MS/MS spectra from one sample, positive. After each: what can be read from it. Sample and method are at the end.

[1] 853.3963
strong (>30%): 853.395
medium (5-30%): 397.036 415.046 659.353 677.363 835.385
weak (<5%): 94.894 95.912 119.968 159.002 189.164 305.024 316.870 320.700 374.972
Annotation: Neutral losses: H2O to 835.385, C6H8O6 to 677.363. Retention time: 508 s.

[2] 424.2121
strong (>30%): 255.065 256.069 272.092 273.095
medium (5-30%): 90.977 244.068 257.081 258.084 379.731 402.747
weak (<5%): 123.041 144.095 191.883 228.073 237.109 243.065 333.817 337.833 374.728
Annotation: Best ion formula, uncertain: C25H30NO5+. This scan alone may not settle the call. Much of the strong signal is not assigned to this ion. Retention time: 510 s.

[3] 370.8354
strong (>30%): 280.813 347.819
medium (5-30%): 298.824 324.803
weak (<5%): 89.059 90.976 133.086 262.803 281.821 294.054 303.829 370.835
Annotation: Reads as inorganic or metal-containing ion. Retention time: 512 s.

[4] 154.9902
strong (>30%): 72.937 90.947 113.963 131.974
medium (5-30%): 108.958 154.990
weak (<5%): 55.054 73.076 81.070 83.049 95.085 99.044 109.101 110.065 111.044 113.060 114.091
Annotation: Reads as inorganic or metal-containing ion. Retention time: 512 s.

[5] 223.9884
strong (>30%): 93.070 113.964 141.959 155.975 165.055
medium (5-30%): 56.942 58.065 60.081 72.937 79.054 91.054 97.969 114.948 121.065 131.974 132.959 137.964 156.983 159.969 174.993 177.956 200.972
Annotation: Reads as inorganic or metal-containing ion. Retention time: 514 s.

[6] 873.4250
strong (>30%): 403.086 [C16H19O12+] 873.426 [C44H66NaO16+ (precursor)]
medium (5-30%): 102.922 133.086 [C6H13O3+] 182.894 194.920 205.020 209.165 216.096 221.829 270.029 375.055 [C14H15O12+] 405.095 [C23H17O7+] 547.903 592.851 697.392 802.892
Annotation: Best ion formula, uncertain: C44H66NaO16+. Retention time: 514 s.

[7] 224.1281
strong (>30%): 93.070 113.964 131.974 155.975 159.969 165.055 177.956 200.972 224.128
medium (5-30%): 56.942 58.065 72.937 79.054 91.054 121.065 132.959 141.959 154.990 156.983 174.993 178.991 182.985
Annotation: Best ion formula, uncertain: C12H18NO3+. This scan alone may not settle the call. Much of the strong signal is not assigned to this ion. Retention time: 518 s.

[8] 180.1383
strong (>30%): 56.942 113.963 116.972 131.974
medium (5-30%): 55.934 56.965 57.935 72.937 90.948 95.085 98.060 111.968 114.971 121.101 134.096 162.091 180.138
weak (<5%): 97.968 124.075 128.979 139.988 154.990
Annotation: Best ion formula, uncertain: C11H18NO+. This ion alone may not settle the call. Much of the strong signal is not assigned to this ion. Retention time: 518 s.

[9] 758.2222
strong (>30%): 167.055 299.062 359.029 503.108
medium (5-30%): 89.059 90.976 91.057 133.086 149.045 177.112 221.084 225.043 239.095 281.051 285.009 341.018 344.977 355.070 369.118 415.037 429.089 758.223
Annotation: By mass alone: 133.086 C6H13O3+, 89.059 C4H9O2+. Retention time: 520 s.

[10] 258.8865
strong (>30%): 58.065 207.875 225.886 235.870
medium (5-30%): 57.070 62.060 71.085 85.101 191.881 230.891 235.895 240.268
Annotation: Neutral losses: CO to 230.891. By mass alone: 58.065 C3H8N+, 57.070 C4H9+. Retention time: 521 s.

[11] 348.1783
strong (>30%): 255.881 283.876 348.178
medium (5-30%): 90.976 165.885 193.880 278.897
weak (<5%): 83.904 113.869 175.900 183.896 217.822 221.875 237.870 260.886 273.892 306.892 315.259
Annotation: Composition C17H27NNaO5+; not identified further. This ion alone may not settle the call. Much of the strong signal is not assigned to this ion. Retention time: 522 s.

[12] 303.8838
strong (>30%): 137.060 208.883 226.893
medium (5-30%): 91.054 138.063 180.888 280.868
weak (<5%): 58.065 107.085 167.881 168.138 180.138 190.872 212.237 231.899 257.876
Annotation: Reads as inorganic or metal-containing ion. This scan alone may not settle the call. Retention time: 523 s.

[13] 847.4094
strong (>30%): 671.377 847.409 [C42H64NaO16+ (precursor)]
medium (5-30%): 375.052 [C12H16NaO12+] 495.343 [C30H48NaO4+]
weak (<5%): 89.088 96.965 100.860 120.871 132.943 209.080 [C11H13O4+] 252.786 258.257 294.965 382.664 401.202 [C16H33O11+] 439.761 821.064 827.734 836.618
Annotation: [M+Na]+ of C42H64O16; a weak lead is Oleanane -2H, +2O, 1COOH, O-HexA-HexA, CC1(C(=O)O)CCC2(C)CCC3(C)C(=CCC4C5(C)CCC(OC6OC(C(=O)O)C(O)C(O)C6OC6OC(C(=O)O)C(O)C(O)C6O)C(C)(CO)C5CCC43C)C2C1 or something close to it. Retention time: 524 s.

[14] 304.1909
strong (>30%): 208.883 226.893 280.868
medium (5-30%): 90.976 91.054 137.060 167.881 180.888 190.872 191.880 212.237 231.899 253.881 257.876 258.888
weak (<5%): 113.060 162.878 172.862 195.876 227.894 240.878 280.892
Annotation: By mass alone: 137.060 C8H9O2+, 91.054 C7H7+. Retention time: 525 s.

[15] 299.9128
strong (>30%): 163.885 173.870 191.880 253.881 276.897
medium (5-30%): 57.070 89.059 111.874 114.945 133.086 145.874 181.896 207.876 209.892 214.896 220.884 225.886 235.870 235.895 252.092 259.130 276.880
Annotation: Reads as inorganic or metal-containing ion. Retention time: 526 s.

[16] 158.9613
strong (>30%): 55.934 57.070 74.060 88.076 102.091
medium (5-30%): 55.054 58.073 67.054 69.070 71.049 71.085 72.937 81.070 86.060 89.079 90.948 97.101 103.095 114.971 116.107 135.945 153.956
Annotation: Reads as inorganic or metal-containing ion. This scan alone may not settle the call. Retention time: 527 s.

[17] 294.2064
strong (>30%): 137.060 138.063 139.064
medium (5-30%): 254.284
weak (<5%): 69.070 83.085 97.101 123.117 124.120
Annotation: Composition C17H28NO3+; not identified further. Much of the strong signal is not assigned to this ion. Retention time: 527 s.

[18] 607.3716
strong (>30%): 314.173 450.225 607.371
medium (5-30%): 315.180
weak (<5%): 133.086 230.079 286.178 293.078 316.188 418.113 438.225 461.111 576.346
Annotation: Formula candidates: C34H52N2NaO6+ 0.12. Retention time: 528 s.

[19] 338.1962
strong (>30%): 108.044 [C6H6NO+] 135.117 [C10H15+] 186.076 [C8H12NO4+]
medium (5-30%): 69.070 [C5H9+] 79.054 [C6H7+] 81.070 [C6H9+] 93.070 [C7H9+] 95.086 [C7H11+] 97.065 [C6H9O+] 107.086 [C8H11+] 153.128 [C10H17O+] 154.050 [C7H8NO3+] 168.066 [C8H10NO3+] 338.196 [C18H28NO5+ (precursor)]
weak (<5%): 67.054 80.049 83.085 109.101 129.055 140.071 172.061 182.154
Annotation: C18H28NO5+; most likely C18H27NO5 as [M+H]+. No structure assigned. Retention time: 528 s.

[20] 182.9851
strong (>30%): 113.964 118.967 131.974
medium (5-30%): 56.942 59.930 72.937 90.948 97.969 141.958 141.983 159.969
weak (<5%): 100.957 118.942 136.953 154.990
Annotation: Reads as inorganic or metal-containing ion. Retention time: 529 s.

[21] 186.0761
strong (>30%): 100.967 108.044 [C6H6NO+ (C2H6O3 lost)]
medium (5-30%): 59.940 80.049 [C5H6N+] 116.962 116.972 117.969 117.980 118.977 118.983 134.972 154.050 [C7H8NO3+ (CH4O lost)] 186.076 [C8H12NO4+ (precursor)]
weak (<5%): 82.065 [C5H8N+] 117.975 120.965 126.055 140.071 141.993 143.981 144.957 162.967
Annotation: C8H12NO4+; most likely C8H11NO4 as [M+H]+. No structure assigned. Retention time: 530 s.

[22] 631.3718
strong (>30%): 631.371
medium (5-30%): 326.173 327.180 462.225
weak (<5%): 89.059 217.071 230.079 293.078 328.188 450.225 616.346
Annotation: Formula candidates: C36H52N2NaO6+ 0.15. Retention time: 533 s.

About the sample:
Mass spectrometer: Orbitrap Fusion Lumos
Run type: pooled QC
Method: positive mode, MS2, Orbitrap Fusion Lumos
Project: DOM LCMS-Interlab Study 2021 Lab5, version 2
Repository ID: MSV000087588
